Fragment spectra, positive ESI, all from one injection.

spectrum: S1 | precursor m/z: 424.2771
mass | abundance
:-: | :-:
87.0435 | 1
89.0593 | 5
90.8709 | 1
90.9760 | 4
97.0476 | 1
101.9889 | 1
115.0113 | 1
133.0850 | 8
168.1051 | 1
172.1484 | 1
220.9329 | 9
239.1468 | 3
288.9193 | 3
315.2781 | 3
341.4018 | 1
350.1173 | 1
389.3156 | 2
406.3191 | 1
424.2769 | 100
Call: Low-mass fragments fit 89.0593 C4H9O2+, 87.0435 C4H7O2+. Formula: undetermined. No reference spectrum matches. Retention 309 s. CE 27.

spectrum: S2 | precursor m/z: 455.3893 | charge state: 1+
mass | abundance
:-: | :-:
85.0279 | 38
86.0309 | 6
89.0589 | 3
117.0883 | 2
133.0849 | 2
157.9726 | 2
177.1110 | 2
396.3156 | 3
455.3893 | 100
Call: Ion formula C27H52NO4+; adduct and structure open. The selected precursor is its M+1 isotope peak. (p = 0.93). Retention 318 s. CE 27.

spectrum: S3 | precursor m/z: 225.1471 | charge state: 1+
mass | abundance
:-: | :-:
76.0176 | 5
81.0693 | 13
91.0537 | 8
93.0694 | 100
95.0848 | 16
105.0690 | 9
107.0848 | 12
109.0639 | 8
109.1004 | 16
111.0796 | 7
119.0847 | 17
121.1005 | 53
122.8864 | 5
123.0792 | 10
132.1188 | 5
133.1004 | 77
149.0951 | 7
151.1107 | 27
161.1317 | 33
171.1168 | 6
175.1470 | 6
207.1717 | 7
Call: Ion C13H21O3+, likely [M+H]+ of C13H20O3; structure open. (p = 0.73). Retention 346 s. CE 27.
Peak formulas, by exact mass: m/z 81.0693 C6H9+ loss of C7H12O3; m/z 91.0537 C7H7+ loss of C6H14O3; m/z 93.0694 C7H9+ loss of C6H12O3; m/z 95.0848 C7H11+ loss of C6H10O3; m/z 105.0690 C8H9+ loss of C5H12O3; m/z 107.0848 C8H11+ loss of C5H10O3; m/z 109.0639 C7H9O+ loss of C6H12O2; m/z 109.1004 C8H13+ loss of C5H8O3; m/z 111.0796 C7H11O+ loss of C6H10O2; m/z 119.0847 C9H11+ loss of C4H10O3; m/z 121.1005 C9H13+ loss of C4H8O3; m/z 123.0792 C8H11O+ loss of C5H10O2; m/z 133.1004 C10H13+ loss of C3H8O3; m/z 149.0951 C10H13O+ loss of C3H8O2; m/z 151.1107 C10H15O+ loss of C3H6O2; m/z 161.1317 C12H17+ loss of CH2O2 + H2O; m/z 171.1168 C13H15+ loss of 3 H2O

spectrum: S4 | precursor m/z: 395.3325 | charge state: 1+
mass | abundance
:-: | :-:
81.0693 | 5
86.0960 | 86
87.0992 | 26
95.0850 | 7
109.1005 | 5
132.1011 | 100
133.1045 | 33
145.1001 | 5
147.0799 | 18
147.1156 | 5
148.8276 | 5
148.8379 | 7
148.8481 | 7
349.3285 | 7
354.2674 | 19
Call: A weak lead: FA 18:2 amide of leucine, C24H43NO3, [M+H]+. The selected precursor is its M+1 isotope peak. (p = 0.51). Retention 346 s. CE 27.

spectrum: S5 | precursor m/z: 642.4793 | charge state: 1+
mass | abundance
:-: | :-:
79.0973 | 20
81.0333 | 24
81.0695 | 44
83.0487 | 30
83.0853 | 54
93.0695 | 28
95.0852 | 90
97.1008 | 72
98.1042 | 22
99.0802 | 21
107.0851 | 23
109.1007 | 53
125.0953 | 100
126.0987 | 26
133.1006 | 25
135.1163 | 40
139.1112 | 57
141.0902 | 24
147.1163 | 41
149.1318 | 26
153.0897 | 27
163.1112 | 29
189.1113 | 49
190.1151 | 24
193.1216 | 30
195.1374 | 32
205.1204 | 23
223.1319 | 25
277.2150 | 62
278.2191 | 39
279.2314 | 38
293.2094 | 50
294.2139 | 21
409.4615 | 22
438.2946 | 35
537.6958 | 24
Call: Low-mass fragments fit 149.1318 C11H17+, 147.1163 C11H15+, 135.1163 C10H15+, 133.1006 C10H13+, 109.1007 C8H13+, 107.0851 C8H11+, 97.1008 C7H13+, 95.0852 C7H11+, 93.0695 C7H9+, 83.0853 C6H11+, 81.0695 C6H9+. Formula: undetermined. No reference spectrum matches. Retention 350 s. CE 27.

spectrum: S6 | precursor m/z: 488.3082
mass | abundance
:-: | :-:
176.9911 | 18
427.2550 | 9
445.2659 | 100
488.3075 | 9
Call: Ion C23H48NNaO6P+, likely [M+Na]+ of C23H48NO6P; structure open. Class: Glycerophospholipids. (p = 0.97). Retention 360 s. CE 27.
Peak formulas, by exact mass: m/z 176.9911 C3H7NaO5P+; m/z 427.2550 C21H41NaO5P+ loss of C2H7NO; m/z 445.2659 C21H43NaO6P+ loss of C2H5N; m/z 488.3075 C23H48NNaO6P+ precursor

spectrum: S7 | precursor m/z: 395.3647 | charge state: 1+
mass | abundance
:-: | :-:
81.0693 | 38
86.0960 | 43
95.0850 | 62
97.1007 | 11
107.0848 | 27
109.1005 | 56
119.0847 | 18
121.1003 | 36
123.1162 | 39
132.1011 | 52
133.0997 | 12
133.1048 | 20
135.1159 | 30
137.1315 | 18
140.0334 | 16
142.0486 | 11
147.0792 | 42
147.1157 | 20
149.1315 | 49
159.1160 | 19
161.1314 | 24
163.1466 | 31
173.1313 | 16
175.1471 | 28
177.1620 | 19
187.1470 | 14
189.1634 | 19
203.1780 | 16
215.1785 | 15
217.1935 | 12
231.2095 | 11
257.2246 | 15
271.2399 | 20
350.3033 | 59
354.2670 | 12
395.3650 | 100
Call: Losses from the precursor: C2H7N to 350.3033. Low-mass fragments fit 173.1313 C13H17+, 161.1314 C12H17+, 159.1160 C12H15+, 149.1315 C11H17+, 147.1157 C11H15+, 140.0334 C6H6NO3+, 137.1315 C10H17+, 135.1159 C10H15+, 123.1162 C9H15+, 121.1003 C9H13+, 119.0847 C9H11+, 109.1005 C8H13+, 107.0848 C8H11+, 97.1007 C7H13+, 95.0850 C7H11+, 86.0960 C5H12N+, 81.0693 C6H9+. Formula candidates: C24H47N2O2+ (92% of fragment height). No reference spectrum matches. The spectrum may be mixed. Retention 360 s. CE 27.

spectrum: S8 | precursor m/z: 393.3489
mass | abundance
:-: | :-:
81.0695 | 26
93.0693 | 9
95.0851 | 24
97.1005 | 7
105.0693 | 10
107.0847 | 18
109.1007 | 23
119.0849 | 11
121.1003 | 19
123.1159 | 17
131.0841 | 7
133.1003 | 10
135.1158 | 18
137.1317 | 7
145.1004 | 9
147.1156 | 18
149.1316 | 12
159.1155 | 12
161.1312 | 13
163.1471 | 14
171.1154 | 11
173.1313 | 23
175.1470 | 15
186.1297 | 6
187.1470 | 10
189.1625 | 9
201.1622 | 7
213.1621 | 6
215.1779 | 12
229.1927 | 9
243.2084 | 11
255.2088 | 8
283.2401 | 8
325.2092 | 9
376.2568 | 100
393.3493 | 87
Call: Best ion formula, uncertain: C29H45+. This ion alone may not settle the call. (p = 0.89). Retention 361 s. CE 27.
Peak formulas, by exact mass: m/z 81.0695 C6H9+; m/z 93.0693 C7H9+; m/z 95.0851 C7H11+; m/z 97.1005 C7H13+; m/z 105.0693 C8H9+; m/z 107.0847 C8H11+; m/z 109.1007 C8H13+; m/z 119.0849 C9H11+; m/z 121.1003 C9H13+; m/z 123.1159 C9H15+; m/z 131.0841 C10H11+; m/z 133.1003 C10H13+; m/z 135.1158 C10H15+; m/z 137.1317 C10H17+; m/z 145.1004 C11H13+; m/z 147.1156 C11H15+; m/z 149.1316 C11H17+; m/z 159.1155 C12H15+; m/z 161.1312 C12H17+; m/z 163.1471 C12H19+; m/z 171.1154 C13H15+; m/z 173.1313 C13H17+; m/z 175.1470 C13H19+; m/z 187.1470 C14H19+; m/z 189.1625 C14H21+; m/z 201.1622 C15H21+ loss of C14H24; m/z 213.1621 C16H21+ loss of C13H24; m/z 215.1779 C16H23+ loss of C13H22; m/z 229.1927 C17H25+ loss of C12H20; m/z 243.2084 C18H27+ loss of C11H18; m/z 255.2088 C19H27+ loss of C10H18; m/z 283.2401 C21H31+ loss of C8H14; m/z 393.3493 C29H45+ precursor

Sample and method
Species: Helicoverpa armigera
Acquired on: Thermo Fusion Tribrid Orbitrap
Medium: artificial diet
Method: positive mode
Time: early response (0.5-6 h)
Material: whole larvae
Treatment: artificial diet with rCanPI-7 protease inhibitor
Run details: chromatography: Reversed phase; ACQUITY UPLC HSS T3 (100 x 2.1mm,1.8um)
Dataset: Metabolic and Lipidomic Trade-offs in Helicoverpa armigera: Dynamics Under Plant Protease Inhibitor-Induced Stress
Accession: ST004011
